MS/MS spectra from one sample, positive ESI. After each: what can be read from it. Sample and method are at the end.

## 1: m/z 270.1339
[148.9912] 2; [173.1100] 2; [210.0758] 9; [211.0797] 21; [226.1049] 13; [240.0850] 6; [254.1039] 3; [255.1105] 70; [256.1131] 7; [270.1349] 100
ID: Tentative formulas, best first: C13H20NO5+ (39% of fragment height). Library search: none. Retention 3.2 min.

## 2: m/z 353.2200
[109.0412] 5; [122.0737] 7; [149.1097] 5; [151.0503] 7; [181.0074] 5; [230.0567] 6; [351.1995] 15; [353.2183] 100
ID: Tentative composition C20H30N2NaO2+. This scan alone may not settle the call. Retention 3.8 min.

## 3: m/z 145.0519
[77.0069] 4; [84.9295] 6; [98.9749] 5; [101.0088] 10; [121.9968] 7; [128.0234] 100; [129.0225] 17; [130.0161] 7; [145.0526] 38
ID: Tentative formulas, best first: C7H5N4+ (0% of fragment height). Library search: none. Retention 4.0 min.

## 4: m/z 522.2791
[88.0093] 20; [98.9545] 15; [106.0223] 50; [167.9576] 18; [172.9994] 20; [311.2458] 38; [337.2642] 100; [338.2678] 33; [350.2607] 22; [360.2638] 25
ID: No confident formula. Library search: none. Retention 4.8 min.

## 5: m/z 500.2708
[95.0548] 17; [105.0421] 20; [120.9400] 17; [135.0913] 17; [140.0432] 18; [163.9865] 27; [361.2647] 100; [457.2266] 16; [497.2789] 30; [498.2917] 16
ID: Low-mass fragments fit 135.0913 C8H11N2+. No confident formula. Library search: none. Retention 4.8 min.

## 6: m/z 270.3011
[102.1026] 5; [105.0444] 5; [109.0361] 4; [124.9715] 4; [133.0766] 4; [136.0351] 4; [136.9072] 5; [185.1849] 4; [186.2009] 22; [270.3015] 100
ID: No confident formula. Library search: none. Retention 4.8 min.

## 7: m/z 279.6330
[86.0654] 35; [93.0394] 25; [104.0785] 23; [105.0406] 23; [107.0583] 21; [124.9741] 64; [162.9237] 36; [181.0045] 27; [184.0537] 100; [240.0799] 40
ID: No confident formula. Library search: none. Retention 4.8 min.

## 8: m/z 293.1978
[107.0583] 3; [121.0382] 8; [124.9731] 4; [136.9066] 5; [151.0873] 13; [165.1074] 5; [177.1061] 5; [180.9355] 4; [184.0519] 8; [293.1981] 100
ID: No confident formula. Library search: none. Retention 4.9 min.

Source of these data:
Species: Trametes betulina
MS platform: impact HD
Study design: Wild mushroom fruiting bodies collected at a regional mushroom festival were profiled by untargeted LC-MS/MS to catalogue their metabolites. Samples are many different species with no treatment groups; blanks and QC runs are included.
Run details: material: mushroom fruiting body tissue; setting: wild collected, mushroom festival, rural; extract: methanol
Title: Mount Pisgah Mushrooms 2019 Samples
